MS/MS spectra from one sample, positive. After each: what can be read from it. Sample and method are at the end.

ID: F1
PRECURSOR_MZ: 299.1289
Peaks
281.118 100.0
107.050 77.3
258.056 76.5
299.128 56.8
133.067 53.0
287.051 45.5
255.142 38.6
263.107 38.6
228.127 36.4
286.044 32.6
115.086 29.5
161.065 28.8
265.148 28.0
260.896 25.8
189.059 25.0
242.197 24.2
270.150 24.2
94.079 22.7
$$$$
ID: The ion is C18H19O4+. A better scan would help confirm this. Some main peaks are unassigned, so the spectrum may be mixed. RT 4.5 min.

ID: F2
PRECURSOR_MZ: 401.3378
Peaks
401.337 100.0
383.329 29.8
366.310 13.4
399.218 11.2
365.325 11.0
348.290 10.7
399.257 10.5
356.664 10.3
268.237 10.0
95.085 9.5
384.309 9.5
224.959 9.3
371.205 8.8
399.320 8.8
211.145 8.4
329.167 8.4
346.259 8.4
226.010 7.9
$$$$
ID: Ion formula probably C22H45N2O4+. RT 4.5 min.

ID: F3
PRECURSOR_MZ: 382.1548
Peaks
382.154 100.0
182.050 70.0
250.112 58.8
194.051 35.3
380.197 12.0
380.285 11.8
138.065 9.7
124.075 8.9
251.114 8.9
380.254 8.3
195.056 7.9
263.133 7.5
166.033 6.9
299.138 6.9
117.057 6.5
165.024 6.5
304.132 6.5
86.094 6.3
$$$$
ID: C16H24N5O4S+; most likely C16H23N5O4S as [M+H]+. No structure assigned. Likely class: Purine nucleosides. RT 4.6 min.
Candidates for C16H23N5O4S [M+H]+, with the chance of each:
  CSc1nc(NCC=C(C)C)c2ncn(C3OC(CO)C(O)C3O)c2n1 38%
  C=C(C)CCNc1nc(SC)nc2c1ncn2C1OC(CO)C(O)C1O 12%
  CSc1nc2c(NCC=C(C)C)ncnc2n1C1OC(CO)C(O)C1O 6%
  CSc1nc(NC=CC(C)C)c2ncn(C3OC(CO)C(O)C3O)c2n1 4%
  other 40%
Peak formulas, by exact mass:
  382.154: precursor
  304.132: C12H22N3O4S+ (C4H2N2 lost)
  263.133: C13H19N4S+
  250.112: C11H16N5S+
  194.051: C9H10N2OS+•
  182.050: C6H8N5S+
  166.033: C8H8NOS+
  165.024: C6H5N4S+
  124.075: C5H8N4+•

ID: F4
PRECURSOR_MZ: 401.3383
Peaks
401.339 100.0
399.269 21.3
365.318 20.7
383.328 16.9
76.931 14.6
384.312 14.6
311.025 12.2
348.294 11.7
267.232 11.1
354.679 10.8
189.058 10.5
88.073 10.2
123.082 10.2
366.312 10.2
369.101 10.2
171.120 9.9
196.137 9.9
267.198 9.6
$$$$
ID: Ion formula probably C22H45N2O4+. A better scan would help confirm this. RT 4.6 min.

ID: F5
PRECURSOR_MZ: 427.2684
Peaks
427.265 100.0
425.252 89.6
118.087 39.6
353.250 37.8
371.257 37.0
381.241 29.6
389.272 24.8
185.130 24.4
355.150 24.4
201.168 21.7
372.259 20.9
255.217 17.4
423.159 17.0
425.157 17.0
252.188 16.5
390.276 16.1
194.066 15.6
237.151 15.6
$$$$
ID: Small ions: 118.087 C5H12NO2+. RT 4.6 min.

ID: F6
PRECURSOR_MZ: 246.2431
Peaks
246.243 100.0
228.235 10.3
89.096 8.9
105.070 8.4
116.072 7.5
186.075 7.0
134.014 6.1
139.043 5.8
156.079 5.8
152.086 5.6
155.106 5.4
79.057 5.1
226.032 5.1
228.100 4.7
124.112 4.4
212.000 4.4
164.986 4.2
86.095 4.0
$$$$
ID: Ion formula probably C14H32NO2+. RT 4.6 min.

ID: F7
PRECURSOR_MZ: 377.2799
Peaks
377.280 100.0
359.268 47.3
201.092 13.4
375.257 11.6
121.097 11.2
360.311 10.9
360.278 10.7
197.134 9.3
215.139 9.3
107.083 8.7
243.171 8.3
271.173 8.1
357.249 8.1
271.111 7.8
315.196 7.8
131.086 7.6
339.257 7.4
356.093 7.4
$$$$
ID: Ion formula probably C22H37N2O3+. RT 4.6 min.

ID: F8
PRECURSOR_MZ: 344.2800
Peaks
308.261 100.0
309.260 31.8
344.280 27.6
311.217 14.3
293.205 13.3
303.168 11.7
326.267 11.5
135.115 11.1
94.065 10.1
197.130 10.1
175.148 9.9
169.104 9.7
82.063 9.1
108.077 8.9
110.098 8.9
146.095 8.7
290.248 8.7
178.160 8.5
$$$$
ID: Ion formula probably C19H38NO4+. RT 4.6 min.

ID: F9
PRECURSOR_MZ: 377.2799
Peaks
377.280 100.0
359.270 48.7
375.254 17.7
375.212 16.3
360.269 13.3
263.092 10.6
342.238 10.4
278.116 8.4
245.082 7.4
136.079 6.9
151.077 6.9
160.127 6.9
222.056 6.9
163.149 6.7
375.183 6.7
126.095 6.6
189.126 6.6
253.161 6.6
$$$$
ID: Ion formula probably C22H37N2O3+. RT 4.7 min.

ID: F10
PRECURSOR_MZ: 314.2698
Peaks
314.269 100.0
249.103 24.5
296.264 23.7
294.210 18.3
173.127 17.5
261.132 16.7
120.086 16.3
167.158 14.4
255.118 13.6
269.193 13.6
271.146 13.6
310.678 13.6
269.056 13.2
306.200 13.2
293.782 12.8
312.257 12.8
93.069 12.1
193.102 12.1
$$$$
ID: Ion formula probably C18H36NO3+. Some main peaks are unassigned, so the spectrum may be mixed. RT 4.7 min.

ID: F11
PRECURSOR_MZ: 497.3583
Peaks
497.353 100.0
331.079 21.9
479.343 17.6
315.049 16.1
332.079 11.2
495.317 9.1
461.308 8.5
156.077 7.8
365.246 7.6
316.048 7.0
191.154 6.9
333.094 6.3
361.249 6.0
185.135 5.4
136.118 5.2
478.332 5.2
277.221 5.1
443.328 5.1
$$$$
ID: Precursor loses 3 H2O to 443.328. Small ions: 156.077 C6H10N3O2+. RT 4.7 min.

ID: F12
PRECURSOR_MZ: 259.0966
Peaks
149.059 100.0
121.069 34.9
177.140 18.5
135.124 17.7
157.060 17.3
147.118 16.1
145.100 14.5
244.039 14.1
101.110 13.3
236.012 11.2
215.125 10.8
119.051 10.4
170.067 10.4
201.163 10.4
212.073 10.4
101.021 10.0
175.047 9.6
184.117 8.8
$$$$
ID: The ion is C15H15O4+. A better scan would help confirm this. Some main peaks are unassigned, so the spectrum may be mixed. RT 4.7 min.

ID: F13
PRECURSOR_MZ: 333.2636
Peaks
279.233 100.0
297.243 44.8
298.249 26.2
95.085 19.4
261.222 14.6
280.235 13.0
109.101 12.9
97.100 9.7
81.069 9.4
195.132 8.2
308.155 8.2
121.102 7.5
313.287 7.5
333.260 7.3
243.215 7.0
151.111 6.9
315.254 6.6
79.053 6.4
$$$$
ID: C18H37O5+; most likely C18H36O5 as [M+H]+. No structure assigned. A better scan would help confirm this. RT 4.7 min.
Peak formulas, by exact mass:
  333.260: precursor
  315.254: C18H35O4+ (H2O lost)
  297.243: C18H33O3+ (2 H2O lost)
  279.233: C18H31O2+ (3 H2O lost)
  261.222: C18H29O+ (H8O4 lost)
  121.102: C9H13+
  109.101: C8H13+
  95.085: C7H11+
  81.069: C6H9+

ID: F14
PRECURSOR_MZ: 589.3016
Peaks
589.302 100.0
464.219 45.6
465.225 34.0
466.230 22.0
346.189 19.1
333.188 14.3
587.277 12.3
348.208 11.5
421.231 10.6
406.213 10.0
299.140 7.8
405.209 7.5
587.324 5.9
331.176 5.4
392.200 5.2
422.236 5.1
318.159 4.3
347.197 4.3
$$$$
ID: C33H41N4O6+; most likely C33H40N4O6 as [M+H]+. No structure assigned. Likely class: Tetrapyrroles and derivatives. A better scan would help confirm this. RT 4.7 min.
Peak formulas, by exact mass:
  589.302: precursor
  465.225: C26H31N3O5+•
  464.219: C26H30N3O5+
  406.213: C24H28N3O3+
  405.209: C29H27NO+•
  348.208: C22H26N3O+
  347.197: C19H27N2O4+
  346.189: C19H26N2O4+•
  331.176: C17H23N4O3+
  318.159: C20H20N3O+
  299.140: C17H19N2O3+

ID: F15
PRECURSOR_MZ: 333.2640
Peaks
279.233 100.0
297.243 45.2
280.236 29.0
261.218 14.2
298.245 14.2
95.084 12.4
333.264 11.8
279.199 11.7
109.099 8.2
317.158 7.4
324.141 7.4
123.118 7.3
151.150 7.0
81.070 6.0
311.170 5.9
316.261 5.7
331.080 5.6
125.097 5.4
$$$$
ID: C18H37O5+; most likely C18H36O5 as [M+H]+. No structure assigned. A better scan would help confirm this. RT 4.8 min.
Peak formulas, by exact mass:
  333.264: precursor
  297.243: C18H33O3+ (2 H2O lost)
  279.233: C18H31O2+ (3 H2O lost)
  125.097: C8H13O+
  81.070: C6H9+

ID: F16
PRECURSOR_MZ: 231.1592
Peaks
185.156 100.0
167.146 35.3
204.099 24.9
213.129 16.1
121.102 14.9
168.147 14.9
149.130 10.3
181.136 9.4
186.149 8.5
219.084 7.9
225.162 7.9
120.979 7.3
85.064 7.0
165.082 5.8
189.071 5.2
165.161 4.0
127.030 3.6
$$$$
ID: The ion is C12H23O4+. A better scan would help confirm this. RT 4.8 min.

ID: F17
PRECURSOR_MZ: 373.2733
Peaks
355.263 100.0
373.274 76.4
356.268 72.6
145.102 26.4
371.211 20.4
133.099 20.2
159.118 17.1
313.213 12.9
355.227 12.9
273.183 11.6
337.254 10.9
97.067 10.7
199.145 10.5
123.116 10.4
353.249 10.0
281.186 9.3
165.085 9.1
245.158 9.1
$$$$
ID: The ion is C24H37O3+. RT 4.8 min.

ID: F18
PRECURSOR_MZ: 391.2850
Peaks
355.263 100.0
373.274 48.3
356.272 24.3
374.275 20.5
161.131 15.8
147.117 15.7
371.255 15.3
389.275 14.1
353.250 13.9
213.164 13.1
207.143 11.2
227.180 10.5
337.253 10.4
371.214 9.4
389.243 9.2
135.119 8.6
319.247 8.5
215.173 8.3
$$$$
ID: The ion is C24H39O4+. Likely class: Steroids and steroid derivatives. A better scan would help confirm this. RT 4.8 min.
Peak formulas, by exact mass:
  373.274: C24H37O3+ (H2O lost)
  356.272: C24H36O2+•
  355.263: C24H35O2+ (2 H2O lost)
  337.253: C24H33O+ (3 H2O lost)
  227.180: C17H23+
  213.164: C16H21+
  147.117: C11H15+

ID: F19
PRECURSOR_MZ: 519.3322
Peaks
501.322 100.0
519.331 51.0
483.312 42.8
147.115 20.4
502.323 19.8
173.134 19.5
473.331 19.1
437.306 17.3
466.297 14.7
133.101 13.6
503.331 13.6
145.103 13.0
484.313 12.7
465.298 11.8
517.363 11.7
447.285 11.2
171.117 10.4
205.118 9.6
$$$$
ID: C30H47O7+; most likely C30H46O7 as [M+H]+. No structure assigned. RT 4.8 min.
Candidates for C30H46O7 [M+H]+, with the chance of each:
  CC1(C)CCC2(C(=O)O)CCC3(C)C(=CC(=O)C4C5(C)CC(O)C(O)C(C)(CO)C5CCC43C)C2C1O 21%
  Ganoderic Acid C2, CC(CC(=O)CC(C)C1CC(O)C2(C)C3=C(C(=O)CC12C)C1(C)CCC(O)C(C)(C)C1CC3O)C(=O)O 7%
  other 72%
Peak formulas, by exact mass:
  519.331: precursor
  501.322: C30H45O6+ (H2O lost)
  483.312: C30H43O5+ (2 H2O lost)
  465.298: C30H41O4+ (3 H2O lost)
  437.306: C29H41O3+ (CH6O4 lost)
  171.117: C13H15+
  133.101: C10H13+

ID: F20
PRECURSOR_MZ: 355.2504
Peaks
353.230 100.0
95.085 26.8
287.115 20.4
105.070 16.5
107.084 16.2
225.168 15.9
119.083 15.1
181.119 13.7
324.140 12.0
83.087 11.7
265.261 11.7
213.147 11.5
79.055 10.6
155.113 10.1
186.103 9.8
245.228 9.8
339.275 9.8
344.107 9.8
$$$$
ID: Small ions: 105.070 C8H9+, 95.085 C7H11+. RT 4.8 min.

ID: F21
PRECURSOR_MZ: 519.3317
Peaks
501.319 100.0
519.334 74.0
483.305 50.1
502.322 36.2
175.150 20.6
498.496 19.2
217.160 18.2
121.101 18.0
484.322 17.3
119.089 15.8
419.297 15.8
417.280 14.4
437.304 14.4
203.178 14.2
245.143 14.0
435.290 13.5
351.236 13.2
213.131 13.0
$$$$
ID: The ion is C30H47O7+. RT 4.8 min.

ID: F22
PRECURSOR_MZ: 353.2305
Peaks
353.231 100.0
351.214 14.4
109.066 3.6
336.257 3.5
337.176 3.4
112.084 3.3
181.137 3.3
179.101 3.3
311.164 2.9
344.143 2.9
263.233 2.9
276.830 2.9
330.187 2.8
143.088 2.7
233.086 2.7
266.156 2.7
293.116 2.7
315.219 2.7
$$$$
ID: Ion formula probably C20H33O5+. A better scan would help confirm this. RT 4.8 min.

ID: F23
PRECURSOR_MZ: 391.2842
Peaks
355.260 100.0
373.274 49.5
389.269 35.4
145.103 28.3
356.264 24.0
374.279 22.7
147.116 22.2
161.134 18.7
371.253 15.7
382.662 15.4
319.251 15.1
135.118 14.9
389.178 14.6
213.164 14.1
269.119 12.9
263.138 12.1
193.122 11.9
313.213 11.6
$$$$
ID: The ion is C24H39O4+. RT 4.8 min.

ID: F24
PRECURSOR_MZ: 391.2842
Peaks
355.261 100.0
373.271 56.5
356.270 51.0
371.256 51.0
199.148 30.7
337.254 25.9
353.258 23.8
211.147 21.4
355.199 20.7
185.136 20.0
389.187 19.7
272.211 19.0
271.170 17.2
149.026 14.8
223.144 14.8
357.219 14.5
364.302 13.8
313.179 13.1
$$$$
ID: The ion is C24H39O4+. RT 4.9 min.

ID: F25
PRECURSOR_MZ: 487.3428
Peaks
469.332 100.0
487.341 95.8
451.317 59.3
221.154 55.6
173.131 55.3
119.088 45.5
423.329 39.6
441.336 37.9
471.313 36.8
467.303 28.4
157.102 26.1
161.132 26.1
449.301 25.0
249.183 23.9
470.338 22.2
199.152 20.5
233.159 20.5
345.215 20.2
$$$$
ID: The ion is C30H47O5+. RT 4.9 min.

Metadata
Sample origin: Mus musculus
MS platform: maXis
Extract: ethanol-water (9:1)
Health: FVB none
Method: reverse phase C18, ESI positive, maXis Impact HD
Time: 5 months
Antibiotics: none
Strain: FVB
Material: feces
Treatment: normal chow diet
Data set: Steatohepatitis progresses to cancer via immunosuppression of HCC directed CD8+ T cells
